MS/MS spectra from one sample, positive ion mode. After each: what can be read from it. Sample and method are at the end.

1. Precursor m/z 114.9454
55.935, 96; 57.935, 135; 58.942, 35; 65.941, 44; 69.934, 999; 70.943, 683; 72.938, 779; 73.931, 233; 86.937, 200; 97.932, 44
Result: Reads as inorganic or metal-containing ion. Eluted at 1171 s.

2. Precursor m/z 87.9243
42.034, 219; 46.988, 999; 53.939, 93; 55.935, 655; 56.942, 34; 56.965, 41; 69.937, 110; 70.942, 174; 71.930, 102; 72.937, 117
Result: Reads as inorganic or metal-containing ion. Eluted at 1159 s.

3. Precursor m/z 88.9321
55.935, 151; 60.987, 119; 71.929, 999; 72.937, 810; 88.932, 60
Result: Reads as inorganic or metal-containing ion. Eluted at 1204 s.

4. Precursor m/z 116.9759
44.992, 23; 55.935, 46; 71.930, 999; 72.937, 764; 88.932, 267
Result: Reads as inorganic or metal-containing ion. Eluted at 1160 s.

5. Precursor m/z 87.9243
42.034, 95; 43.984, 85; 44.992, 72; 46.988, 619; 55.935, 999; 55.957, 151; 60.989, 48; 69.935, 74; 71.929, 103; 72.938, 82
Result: Reads as inorganic or metal-containing ion. Eluted at 1258 s.

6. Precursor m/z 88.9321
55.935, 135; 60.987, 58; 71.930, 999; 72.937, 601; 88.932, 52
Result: Reads as inorganic or metal-containing ion. Eluted at 1173 s.

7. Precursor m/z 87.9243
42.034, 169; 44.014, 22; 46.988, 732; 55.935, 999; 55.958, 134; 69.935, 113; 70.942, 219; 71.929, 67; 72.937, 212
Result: Reads as inorganic or metal-containing ion. Eluted at 1194 s.

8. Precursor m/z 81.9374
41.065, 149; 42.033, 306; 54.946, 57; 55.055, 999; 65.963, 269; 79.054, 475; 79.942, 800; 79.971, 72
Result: Unknown. Eluted at 1220 s.

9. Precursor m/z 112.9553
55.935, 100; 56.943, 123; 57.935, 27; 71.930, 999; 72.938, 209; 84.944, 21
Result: Reads as inorganic or metal-containing ion. Eluted at 1176 s.

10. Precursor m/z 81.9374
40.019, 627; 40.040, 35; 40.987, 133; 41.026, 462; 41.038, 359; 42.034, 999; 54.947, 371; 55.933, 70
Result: Reads as inorganic or metal-containing ion. A better scan would help confirm this. Eluted at 1255 s.

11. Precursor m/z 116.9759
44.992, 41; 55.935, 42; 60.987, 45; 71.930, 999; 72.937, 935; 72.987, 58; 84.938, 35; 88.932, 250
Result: Reads as inorganic or metal-containing ion. Eluted at 1195 s.

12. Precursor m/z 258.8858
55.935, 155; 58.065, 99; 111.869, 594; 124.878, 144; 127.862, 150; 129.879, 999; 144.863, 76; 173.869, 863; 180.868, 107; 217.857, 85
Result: Reads as inorganic or metal-containing ion. Eluted at 1215 s.

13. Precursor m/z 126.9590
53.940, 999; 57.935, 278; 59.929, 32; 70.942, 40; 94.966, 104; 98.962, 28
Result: Reads as inorganic or metal-containing ion. Eluted at 1214 s.

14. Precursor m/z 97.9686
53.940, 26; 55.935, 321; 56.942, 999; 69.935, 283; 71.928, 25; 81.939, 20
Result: Reads as inorganic or metal-containing ion. Eluted at 1247 s.

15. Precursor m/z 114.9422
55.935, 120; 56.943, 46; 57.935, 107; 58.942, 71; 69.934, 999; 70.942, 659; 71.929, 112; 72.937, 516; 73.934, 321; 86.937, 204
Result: Reads as inorganic or metal-containing ion. Eluted at 1173 s.

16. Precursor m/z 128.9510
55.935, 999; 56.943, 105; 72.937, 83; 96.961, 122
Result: Reads as inorganic or metal-containing ion. Eluted at 1188 s.

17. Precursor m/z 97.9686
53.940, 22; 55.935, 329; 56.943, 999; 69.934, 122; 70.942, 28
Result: Reads as inorganic or metal-containing ion. Eluted at 1137 s.

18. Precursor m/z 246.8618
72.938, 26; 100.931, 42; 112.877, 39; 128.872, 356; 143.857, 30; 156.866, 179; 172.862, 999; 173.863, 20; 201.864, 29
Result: Reads as inorganic or metal-containing ion. Eluted at 1179 s.

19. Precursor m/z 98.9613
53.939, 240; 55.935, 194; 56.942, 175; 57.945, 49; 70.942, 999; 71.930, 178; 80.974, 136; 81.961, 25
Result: Reads as inorganic or metal-containing ion. Eluted at 1169 s.

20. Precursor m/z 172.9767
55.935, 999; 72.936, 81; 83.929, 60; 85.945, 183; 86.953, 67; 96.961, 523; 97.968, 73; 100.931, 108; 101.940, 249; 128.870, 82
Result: Reads as inorganic or metal-containing ion. Eluted at 1216 s.

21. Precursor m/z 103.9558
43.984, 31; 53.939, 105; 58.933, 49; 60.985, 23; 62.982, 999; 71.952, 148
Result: Reads as inorganic or metal-containing ion. Eluted at 1132 s.

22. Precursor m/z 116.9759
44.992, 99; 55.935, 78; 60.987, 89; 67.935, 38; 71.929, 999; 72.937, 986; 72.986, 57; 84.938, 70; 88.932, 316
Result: Reads as inorganic or metal-containing ion. Eluted at 1229 s.

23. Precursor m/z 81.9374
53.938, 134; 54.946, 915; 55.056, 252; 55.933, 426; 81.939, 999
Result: Reads as inorganic or metal-containing ion. Eluted at 1152 s.

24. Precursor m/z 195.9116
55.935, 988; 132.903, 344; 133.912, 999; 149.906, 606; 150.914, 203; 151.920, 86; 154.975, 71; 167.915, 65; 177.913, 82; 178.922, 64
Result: Reads as inorganic or metal-containing ion. Eluted at 1208 s.

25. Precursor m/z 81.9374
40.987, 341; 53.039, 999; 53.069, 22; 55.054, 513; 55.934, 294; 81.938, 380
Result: Unassigned. Eluted at 1184 s.

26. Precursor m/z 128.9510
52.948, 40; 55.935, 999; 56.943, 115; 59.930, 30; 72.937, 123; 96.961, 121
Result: Reads as inorganic or metal-containing ion. Eluted at 1156 s.

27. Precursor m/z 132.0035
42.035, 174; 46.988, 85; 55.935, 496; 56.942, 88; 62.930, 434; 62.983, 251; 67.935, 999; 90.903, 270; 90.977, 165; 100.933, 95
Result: Reads as inorganic or metal-containing ion. Eluted at 1181 s.

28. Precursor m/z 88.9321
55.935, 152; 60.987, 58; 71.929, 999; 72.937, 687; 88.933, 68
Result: Reads as inorganic or metal-containing ion. Eluted at 1140 s.

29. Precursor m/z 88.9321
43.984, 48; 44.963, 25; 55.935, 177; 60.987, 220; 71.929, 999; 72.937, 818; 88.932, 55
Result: Reads as inorganic or metal-containing ion. Eluted at 1237 s.

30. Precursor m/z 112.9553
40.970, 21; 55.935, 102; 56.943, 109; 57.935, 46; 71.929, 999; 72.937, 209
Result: Reads as inorganic or metal-containing ion. Eluted at 1143 s.

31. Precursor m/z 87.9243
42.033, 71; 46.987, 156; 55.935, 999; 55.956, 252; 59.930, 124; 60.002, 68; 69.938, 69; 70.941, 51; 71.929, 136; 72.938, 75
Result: Reads as inorganic or metal-containing ion. Eluted at 1225 s.

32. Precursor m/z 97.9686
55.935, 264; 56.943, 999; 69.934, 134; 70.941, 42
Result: Reads as inorganic or metal-containing ion. Eluted at 1207 s.

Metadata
Sample origin: Homo sapiens
Mass spectrometer: 6545 Q-TOF LC/MS
Method: reversed-phase LC
Dose: 5 uL injection
Dataset: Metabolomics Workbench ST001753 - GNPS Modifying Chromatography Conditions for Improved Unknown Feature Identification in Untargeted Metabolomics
